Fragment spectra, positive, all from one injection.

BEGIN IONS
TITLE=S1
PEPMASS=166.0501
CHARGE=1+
166.0502 100 C8H8NO3+ (precursor)
161.0121 1
151.0392 1
151.0270 6 C7H5NO3+•
148.0765 1
148.0477 1
142.9677 3
141.0551 1
138.0919 1
138.0551 4 C7H8NO2+ (loss of CO)
124.0758 1
123.0442 4 C7H7O2+ (loss of HNCO)
122.0603 5 C7H8NO+ (loss of CO2)
121.0650 1
120.0810 6
110.0603 12 C6H8NO+ (loss of C2O2)
108.0445 2 C6H6NO+ (loss of C2H2O2)
107.0366 1
95.0493 10 C6H7O+ (loss of C2HNO2)
END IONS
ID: C8H8NO3+; most likely C8H7NO3 as [M+H]+. No structure assigned. RT 310 s.
Candidates for C8H7NO3 [M+H]+, with the chance of each: Coixol, COc1ccc2nc(O)oc2c1 (0.46); 5-methoxy-3H-1,3-benzoxazol-2-one, COc1ccc2oc(=O)[nH]c2c1 (0.11); something else (0.43)

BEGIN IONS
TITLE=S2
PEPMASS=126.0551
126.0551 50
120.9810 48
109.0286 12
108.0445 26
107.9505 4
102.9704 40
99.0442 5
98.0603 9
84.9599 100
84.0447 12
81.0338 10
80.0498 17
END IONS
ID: C6H8NO2+; most likely C6H7NO2 as [M+H]+. No structure assigned. Some main peaks are unassigned, so the spectrum may be mixed. RT 310 s.

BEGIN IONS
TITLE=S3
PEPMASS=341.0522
341.0510 31 C9H18NaO10S+ (precursor)
335.8737 10
317.8649 17
255.9189 7
249.0038 24 C6H10NaO7S+ (loss of C3H8O3)
237.9083 35
230.9936 20
149.0213 6
115.0367 100 C3H8NaO3+
110.0499 5
74.9417 5
END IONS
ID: C9H18NaO10S+; most likely C9H18O10S as [M+Na]+. No structure assigned. Another ion of the same compound would help confirm this. RT 313 s.

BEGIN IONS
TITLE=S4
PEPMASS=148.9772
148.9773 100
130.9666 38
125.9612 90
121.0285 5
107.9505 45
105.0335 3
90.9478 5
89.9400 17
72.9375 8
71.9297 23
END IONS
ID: Reads as iron adduct ion (FeC2H7NO3+). RT 314 s.

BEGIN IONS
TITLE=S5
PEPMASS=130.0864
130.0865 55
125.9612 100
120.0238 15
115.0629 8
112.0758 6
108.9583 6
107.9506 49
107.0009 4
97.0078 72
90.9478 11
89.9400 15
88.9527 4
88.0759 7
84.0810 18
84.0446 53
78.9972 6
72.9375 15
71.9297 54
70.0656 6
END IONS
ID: C6H12NO2+; most likely C6H11NO2 as [M+H]+. No structure assigned. Some main peaks are unassigned, so the spectrum may be mixed. RT 315 s.

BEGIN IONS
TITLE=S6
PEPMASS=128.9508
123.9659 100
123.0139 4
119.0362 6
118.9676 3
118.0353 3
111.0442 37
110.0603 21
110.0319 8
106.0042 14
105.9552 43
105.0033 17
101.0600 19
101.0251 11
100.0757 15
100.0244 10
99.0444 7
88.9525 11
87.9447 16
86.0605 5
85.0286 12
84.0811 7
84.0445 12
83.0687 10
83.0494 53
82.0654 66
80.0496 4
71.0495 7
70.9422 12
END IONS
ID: Unassigned. RT 317 s.

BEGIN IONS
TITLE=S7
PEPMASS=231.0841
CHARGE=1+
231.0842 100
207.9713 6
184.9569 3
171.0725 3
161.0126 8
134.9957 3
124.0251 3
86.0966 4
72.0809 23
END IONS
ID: Low-mass fragments fit 72.0809 C4H10N+. RT 318 s.

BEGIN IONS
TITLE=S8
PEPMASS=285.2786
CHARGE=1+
285.2793 8 C18H37O2+ (precursor)
275.2600 8
274.9065 8
257.2475 100 C16H33O2+ (loss of C2H4)
246.9115 6
236.0391 5
231.1567 5
164.9210 18
109.1014 6 C8H13+
103.0753 22 C5H11O2+
95.0859 8 C7H11+
89.0598 29
85.1015 18 C6H13+
83.0860 5 C6H11+
81.0704 7 C6H9+
71.0860 25 C5H11+
END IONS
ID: Likely ethyl hexadecanoate, CCCCCCCCCCCCCCCC(=O)OCC or a close isomer (C18H36O2, [M+H]+). RT 322 s.
Candidates for C18H36O2 [M+H]+, with the chance of each: ethyl hexadecanoate, CCCCCCCCCCCCCCCC(=O)OCC (0.72); something else (0.28)

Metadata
Species: Solanum lycopersicum
Instrument: Q Exactive
Study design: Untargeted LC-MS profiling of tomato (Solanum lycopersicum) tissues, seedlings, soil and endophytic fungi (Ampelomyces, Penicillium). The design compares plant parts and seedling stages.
Material: Surface
Method: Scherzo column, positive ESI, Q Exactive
Extract: moist swab (50% ethanol)
Title: Tomato Endophyte Positive Mode
